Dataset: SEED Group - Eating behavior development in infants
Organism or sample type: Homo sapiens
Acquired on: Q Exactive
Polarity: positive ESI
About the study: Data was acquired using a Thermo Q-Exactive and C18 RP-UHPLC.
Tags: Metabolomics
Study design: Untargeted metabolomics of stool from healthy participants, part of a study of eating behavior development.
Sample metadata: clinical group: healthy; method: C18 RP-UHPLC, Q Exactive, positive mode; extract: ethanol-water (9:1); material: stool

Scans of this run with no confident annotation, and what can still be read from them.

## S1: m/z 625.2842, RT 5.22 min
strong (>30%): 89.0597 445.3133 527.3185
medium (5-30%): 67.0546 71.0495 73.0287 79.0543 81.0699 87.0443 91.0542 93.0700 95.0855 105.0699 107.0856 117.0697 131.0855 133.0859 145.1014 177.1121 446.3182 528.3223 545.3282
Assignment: Tentative composition C26H50NaO13S+. This ion alone may not settle the call.
Peak formulas, by exact mass: 67.0546 C5H7+; 71.0495 C4H7O+; 73.0287 C3H5O2+; 79.0543 C6H7+; 81.0699 C6H9+; 87.0443 C4H7O2+; 89.0597 C4H9O2+; 91.0542 C7H7+; 93.0700 C7H9+; 95.0855 C7H11+; 105.0699 C8H9+; 107.0856 C8H11+; 117.0697 C9H9+; 131.0855 C10H11+; 145.1014 C11H13+; 177.1121 C8H17O4+; 445.3133 C22H46NaO7+; 527.3185 C26H48NaO9+; 545.3282 C26H50NaO10+

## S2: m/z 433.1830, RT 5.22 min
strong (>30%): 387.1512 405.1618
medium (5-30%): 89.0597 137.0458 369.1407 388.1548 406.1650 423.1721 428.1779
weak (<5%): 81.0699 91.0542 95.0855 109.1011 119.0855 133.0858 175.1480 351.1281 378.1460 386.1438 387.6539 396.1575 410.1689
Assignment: Small ions: 137.0458 C5H5N4O+, 89.0597 C4H9O2+.

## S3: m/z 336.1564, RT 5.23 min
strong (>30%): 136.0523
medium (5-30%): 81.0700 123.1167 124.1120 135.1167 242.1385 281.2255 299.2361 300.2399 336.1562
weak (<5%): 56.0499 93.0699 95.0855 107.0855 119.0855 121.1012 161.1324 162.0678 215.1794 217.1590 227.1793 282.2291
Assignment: Small ions: 135.1167 C10H15+, 124.1120 C8H14N+, 123.1167 C9H15+, 81.0700 C6H9+. Tentative formulas, best first: C14H27NO6P+, score 0.34.

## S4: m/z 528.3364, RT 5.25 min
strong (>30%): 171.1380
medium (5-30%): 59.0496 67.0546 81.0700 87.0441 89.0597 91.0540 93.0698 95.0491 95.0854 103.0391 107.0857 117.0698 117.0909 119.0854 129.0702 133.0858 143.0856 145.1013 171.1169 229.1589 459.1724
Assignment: Tentative composition C24H50NO11+. This ion alone may not settle the call.
Peak formulas, by exact mass: 59.0496 C3H7O+; 67.0546 C5H7+; 81.0700 C6H9+; 87.0441 C4H7O2+; 89.0597 C4H9O2+; 91.0540 C7H7+; 93.0698 C7H9+; 95.0491 C6H7O+; 95.0854 C7H11+; 103.0391 C4H7O3+; 107.0857 C8H11+; 117.0698 C9H9+; 117.0909 C6H13O2+; 119.0854 C9H11+; 129.0702 C10H9+; 143.0856 C11H11+; 145.1013 C11H13+; 171.1169 C13H15+; 171.1380 C10H19O2+; 229.1589 C16H21O+

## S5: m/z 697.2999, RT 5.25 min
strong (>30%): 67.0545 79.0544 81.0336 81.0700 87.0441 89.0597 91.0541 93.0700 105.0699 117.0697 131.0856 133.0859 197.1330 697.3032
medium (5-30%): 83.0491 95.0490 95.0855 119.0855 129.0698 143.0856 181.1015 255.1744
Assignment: Tentative formulas, best first: C41H45O10+, score 0.58; C29H49N2O17+, score 0.27. The first would be C41H44O10 as [M+H]+. Assuming C41H45O10+: assigned ions: 255.1744 C18H23O+, 197.1330 C15H17+, 181.1015 C14H13+, 143.0856 C11H11+, 131.0856 C10H11+, 129.0698 C10H9+, 119.0855 C9H11+, 117.0697 C9H9+, 105.0699 C8H9+, 95.0855 C7H11+, 95.0490 C6H7O+, 93.0700 C7H9+, 91.0541 C7H7+, 87.0441 C4H7O2+, 83.0491 C5H7O+, 81.0700 C6H9+, 81.0336 C5H5O+, 79.0544 C6H7+, 67.0545 C5H7+.

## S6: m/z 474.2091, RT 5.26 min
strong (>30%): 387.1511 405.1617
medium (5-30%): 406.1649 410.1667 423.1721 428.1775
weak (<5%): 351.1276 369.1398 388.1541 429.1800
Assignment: Tentative formulas, best first: C18H37NO11P+, score 0.13.

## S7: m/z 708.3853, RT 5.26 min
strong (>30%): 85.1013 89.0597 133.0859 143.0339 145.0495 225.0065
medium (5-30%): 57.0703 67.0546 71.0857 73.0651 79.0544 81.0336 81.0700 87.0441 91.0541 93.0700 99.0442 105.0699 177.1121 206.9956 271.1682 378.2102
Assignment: Small ions: 145.0495 C6H9O4+, 143.0339 C6H7O4+, 105.0699 C8H9+, 99.0442 C5H7O2+, 93.0700 C7H9+, 91.0541 C7H7+, 89.0597 C4H9O2+, 87.0441 C4H7O2+, 85.1013 C6H13+, 81.0700 C6H9+, 81.0336 C5H5O+, 79.0544 C6H7+, 73.0651 C4H9O+, 71.0857 C5H11+, 67.0546 C5H7+, 57.0703 C4H9+.

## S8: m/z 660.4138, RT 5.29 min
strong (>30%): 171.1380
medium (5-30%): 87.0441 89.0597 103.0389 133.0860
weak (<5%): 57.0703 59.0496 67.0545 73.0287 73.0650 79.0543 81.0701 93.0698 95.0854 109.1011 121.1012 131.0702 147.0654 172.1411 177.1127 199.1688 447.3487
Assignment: [M+NH4]+ of C30H58O14, probably CCCCCCCC(=O)OCCOCCOCCOCCOCCOCCOCCOCCOCCOCCOCC(=O)O. Likely class: Carboxylic acids and derivatives.
Peak formulas, by exact mass: 87.0441 C4H7O2+; 89.0597 C4H9O2+; 103.0389 C4H7O3+; 171.1380 C10H19O2+
Possible structures for C30H58O14 [M+NH4]+ (probability): CCCCCCCC(=O)OCCOCCOCCOCCOCCOCCOCCOCCOCCOCCOCC(=O)O, p=0.71; other, p=0.29

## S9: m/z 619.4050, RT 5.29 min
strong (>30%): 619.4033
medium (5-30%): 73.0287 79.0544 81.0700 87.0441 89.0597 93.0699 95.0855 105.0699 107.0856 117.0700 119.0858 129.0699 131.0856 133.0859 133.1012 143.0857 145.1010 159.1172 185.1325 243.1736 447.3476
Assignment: Tentative composition C30H60NaO11+. This ion alone may not settle the call.
Peak formulas, by exact mass: 73.0287 C3H5O2+; 79.0544 C6H7+; 81.0700 C6H9+; 87.0441 C4H7O2+; 89.0597 C4H9O2+; 93.0699 C7H9+; 95.0855 C7H11+; 105.0699 C8H9+; 107.0856 C8H11+; 117.0700 C9H9+; 119.0858 C9H11+; 129.0699 C10H9+; 131.0856 C10H11+; 143.0857 C11H11+; 145.1010 C11H13+; 159.1172 C12H15+; 185.1325 C14H17+; 243.1736 C17H23O+; 447.3476 C28H47O4+; 619.4033 C30H60NaO11+ (precursor)

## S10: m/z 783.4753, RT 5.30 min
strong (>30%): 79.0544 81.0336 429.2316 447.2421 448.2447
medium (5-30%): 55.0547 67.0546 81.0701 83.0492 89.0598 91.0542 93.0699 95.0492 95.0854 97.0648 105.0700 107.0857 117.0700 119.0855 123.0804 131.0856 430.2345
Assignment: Small ions: 131.0856 C10H11+, 123.0804 C8H11O+, 119.0855 C9H11+, 117.0700 C9H9+, 107.0857 C8H11+, 105.0700 C8H9+, 97.0648 C6H9O+, 95.0854 C7H11+, 95.0492 C6H7O+, 93.0699 C7H9+, 91.0542 C7H7+, 89.0598 C4H9O2+, 83.0492 C5H7O+, 81.0701 C6H9+, 81.0336 C5H5O+, 79.0544 C6H7+, 67.0546 C5H7+, 55.0547 C4H7+.

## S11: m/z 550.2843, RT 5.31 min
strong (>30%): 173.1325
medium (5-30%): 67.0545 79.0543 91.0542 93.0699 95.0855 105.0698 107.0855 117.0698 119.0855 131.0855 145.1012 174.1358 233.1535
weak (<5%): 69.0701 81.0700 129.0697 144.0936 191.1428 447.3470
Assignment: Likely formula C25H40O12 ([M+NH4]+, ion C25H44NO12+).
Peak formulas, by exact mass: 67.0545 C5H7+; 79.0543 C6H7+; 81.0700 C6H9+; 91.0542 C7H7+; 93.0699 C7H9+; 95.0855 C7H11+; 105.0698 C8H9+; 107.0855 C8H11+; 117.0698 C9H9+; 119.0855 C9H11+; 131.0855 C10H11+; 145.1012 C11H13+; 173.1325 C13H17+; 233.1535 C15H21O2+

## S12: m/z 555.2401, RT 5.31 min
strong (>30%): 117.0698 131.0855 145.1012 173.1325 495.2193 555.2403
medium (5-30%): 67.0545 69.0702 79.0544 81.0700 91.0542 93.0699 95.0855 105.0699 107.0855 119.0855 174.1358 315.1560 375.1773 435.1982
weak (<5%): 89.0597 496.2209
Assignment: Likely formula C25H40O12 ([M+Na]+, ion C25H40NaO12+). This ion alone may not settle the call.
Peak formulas, by exact mass: 67.0545 C5H7+; 69.0702 C5H9+; 79.0544 C6H7+; 81.0700 C6H9+; 91.0542 C7H7+; 93.0699 C7H9+; 95.0855 C7H11+; 105.0699 C8H9+; 107.0855 C8H11+; 117.0698 C9H9+; 119.0855 C9H11+; 131.0855 C10H11+; 145.1012 C11H13+; 173.1325 C13H17+; 315.1560 C17H24NaO4+; 375.1773 C19H28NaO6+; 435.1982 C21H32NaO8+; 495.2193 C23H36NaO10+; 555.2403 C25H40NaO12+ (precursor)

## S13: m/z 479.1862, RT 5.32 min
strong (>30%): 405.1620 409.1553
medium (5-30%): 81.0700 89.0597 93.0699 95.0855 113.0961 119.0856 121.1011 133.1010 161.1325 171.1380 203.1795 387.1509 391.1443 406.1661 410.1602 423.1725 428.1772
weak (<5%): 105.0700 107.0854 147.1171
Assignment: Small ions: 171.1380 C10H19O2+, 161.1325 C12H17+, 121.1011 C9H13+, 119.0856 C9H11+, 113.0961 C7H13O+, 95.0855 C7H11+, 93.0699 C7H9+, 89.0597 C4H9O2+, 81.0700 C6H9+.

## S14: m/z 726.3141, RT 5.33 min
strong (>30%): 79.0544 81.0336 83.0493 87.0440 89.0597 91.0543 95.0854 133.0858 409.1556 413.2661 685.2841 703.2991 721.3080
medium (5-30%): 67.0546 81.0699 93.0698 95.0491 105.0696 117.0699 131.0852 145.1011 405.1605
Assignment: Small ions: 145.1011 C11H13+, 131.0852 C10H11+, 117.0699 C9H9+, 105.0696 C8H9+, 95.0854 C7H11+, 95.0491 C6H7O+, 93.0698 C7H9+, 91.0543 C7H7+, 89.0597 C4H9O2+, 87.0440 C4H7O2+, 83.0493 C5H7O+, 81.0699 C6H9+, 81.0336 C5H5O+, 79.0544 C6H7+, 67.0546 C5H7+.

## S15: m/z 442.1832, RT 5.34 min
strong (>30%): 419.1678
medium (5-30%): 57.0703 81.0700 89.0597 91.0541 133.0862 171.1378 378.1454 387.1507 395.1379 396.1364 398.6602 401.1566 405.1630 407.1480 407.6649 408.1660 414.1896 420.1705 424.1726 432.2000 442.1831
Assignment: Losses from the precursor: H2O to 424.1726, CO to 414.1896. Small ions: 171.1378 C10H19O2+, 91.0541 C7H7+, 89.0597 C4H9O2+, 81.0700 C6H9+, 57.0703 C4H9+.

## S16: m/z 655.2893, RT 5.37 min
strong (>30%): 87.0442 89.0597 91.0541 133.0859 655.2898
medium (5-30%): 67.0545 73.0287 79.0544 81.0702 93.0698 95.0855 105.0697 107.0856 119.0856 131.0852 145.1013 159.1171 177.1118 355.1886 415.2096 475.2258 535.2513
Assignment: Losses from the precursor: C6H12O6 to 475.2258. Small ions: 159.1171 C12H15+, 145.1013 C11H13+, 131.0852 C10H11+, 119.0856 C9H11+, 107.0856 C8H11+, 105.0697 C8H9+, 95.0855 C7H11+, 93.0698 C7H9+, 91.0541 C7H7+, 89.0597 C4H9O2+, 87.0442 C4H7O2+, 81.0702 C6H9+, 79.0544 C6H7+, 73.0287 C3H5O2+, 67.0545 C5H7+.

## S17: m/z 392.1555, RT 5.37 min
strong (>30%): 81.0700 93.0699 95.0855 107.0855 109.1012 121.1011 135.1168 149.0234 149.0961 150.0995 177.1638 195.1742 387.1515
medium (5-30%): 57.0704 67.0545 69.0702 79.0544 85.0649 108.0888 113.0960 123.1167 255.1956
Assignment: Small ions: 149.0961 C10H13O+, 135.1168 C10H15+, 123.1167 C9H15+, 121.1011 C9H13+, 113.0960 C7H13O+, 109.1012 C8H13+, 107.0855 C8H11+, 95.0855 C7H11+, 93.0699 C7H9+, 85.0649 C5H9O+, 81.0700 C6H9+, 79.0544 C6H7+, 69.0702 C5H9+, 67.0545 C5H7+, 57.0704 C4H9+. Tentative formulas, best first: C16H26NO10+, score 0.40.

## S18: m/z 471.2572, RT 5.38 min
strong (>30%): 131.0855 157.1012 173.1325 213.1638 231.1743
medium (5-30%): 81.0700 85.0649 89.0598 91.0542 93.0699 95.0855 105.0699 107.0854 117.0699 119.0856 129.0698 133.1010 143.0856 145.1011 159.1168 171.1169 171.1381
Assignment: Tentative composition C24H39O9+.
Peak formulas, by exact mass: 81.0700 C6H9+; 85.0649 C5H9O+; 89.0598 C4H9O2+; 91.0542 C7H7+; 93.0699 C7H9+; 95.0855 C7H11+; 105.0699 C8H9+; 107.0854 C8H11+; 117.0699 C9H9+; 119.0856 C9H11+; 129.0698 C10H9+; 131.0855 C10H11+; 143.0856 C11H11+; 145.1011 C11H13+; 157.1012 C12H13+; 159.1168 C12H15+; 171.1169 C13H15+; 171.1381 C10H19O2+; 173.1325 C13H17+; 213.1638 C16H21+; 231.1743 C16H23O+

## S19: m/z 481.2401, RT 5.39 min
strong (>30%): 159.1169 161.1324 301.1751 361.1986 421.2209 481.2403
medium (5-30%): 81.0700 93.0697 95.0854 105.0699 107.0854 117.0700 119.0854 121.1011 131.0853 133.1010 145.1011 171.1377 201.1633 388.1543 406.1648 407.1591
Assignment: Tentative composition C23H38NaO9+.
Peak formulas, by exact mass: 81.0700 C6H9+; 93.0697 C7H9+; 95.0854 C7H11+; 105.0699 C8H9+; 107.0854 C8H11+; 117.0700 C9H9+; 119.0854 C9H11+; 121.1011 C9H13+; 131.0853 C10H11+; 145.1011 C11H13+; 159.1169 C12H15+; 161.1324 C12H17+; 171.1377 C10H19O2+; 201.1633 C15H21+; 361.1986 C19H30NaO5+; 481.2403 C23H38NaO9+ (precursor)

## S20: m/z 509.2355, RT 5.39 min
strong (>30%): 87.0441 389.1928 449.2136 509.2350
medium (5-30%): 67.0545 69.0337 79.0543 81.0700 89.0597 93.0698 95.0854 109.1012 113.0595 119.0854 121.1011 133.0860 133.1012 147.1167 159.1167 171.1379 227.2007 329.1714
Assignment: Likely formula C24H38O10 ([M+Na]+, ion C24H38NaO10+).
Peak formulas, by exact mass: 67.0545 C5H7+; 69.0337 C4H5O+; 79.0543 C6H7+; 81.0700 C6H9+; 87.0441 C4H7O2+; 89.0597 C4H9O2+; 93.0698 C7H9+; 95.0854 C7H11+; 109.1012 C8H13+; 113.0595 C6H9O2+; 119.0854 C9H11+; 121.1011 C9H13+; 147.1167 C11H15+; 159.1167 C12H15+; 171.1379 C10H19O2+; 227.2007 C14H27O2+; 329.1714 C18H26NaO4+; 389.1928 C20H30NaO6+; 449.2136 C22H34NaO8+; 509.2350 C24H38NaO10+ (precursor)

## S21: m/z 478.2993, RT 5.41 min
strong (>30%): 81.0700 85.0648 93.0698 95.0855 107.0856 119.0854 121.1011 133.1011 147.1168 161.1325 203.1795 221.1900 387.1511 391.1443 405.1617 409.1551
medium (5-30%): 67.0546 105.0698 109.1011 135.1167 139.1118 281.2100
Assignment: Tentative composition C23H44NO9+. This scan alone may not settle the call.
Peak formulas, by exact mass: 67.0546 C5H7+; 81.0700 C6H9+; 85.0648 C5H9O+; 93.0698 C7H9+; 95.0855 C7H11+; 105.0698 C8H9+; 107.0856 C8H11+; 109.1011 C8H13+; 119.0854 C9H11+; 121.1011 C9H13+; 135.1167 C10H15+; 139.1118 C9H15O+; 147.1168 C11H15+; 161.1325 C12H17+; 203.1795 C15H23+; 221.1900 C15H25O+; 281.2100 C17H29O3+

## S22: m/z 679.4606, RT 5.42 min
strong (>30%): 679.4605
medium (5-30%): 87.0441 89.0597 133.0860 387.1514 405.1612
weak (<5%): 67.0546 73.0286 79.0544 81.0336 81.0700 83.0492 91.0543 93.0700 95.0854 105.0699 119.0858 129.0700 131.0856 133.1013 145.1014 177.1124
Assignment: Tentative composition C33H68NaO12+. This ion alone may not settle the call.
Peak formulas, by exact mass: 67.0546 C5H7+; 73.0286 C3H5O2+; 79.0544 C6H7+; 81.0336 C5H5O+; 81.0700 C6H9+; 83.0492 C5H7O+; 87.0441 C4H7O2+; 89.0597 C4H9O2+; 91.0543 C7H7+; 93.0700 C7H9+; 95.0854 C7H11+; 105.0699 C8H9+; 119.0858 C9H11+; 129.0700 C10H9+; 131.0856 C10H11+; 145.1014 C11H13+; 177.1124 C8H17O4+; 679.4605 C33H68NaO12+ (precursor)
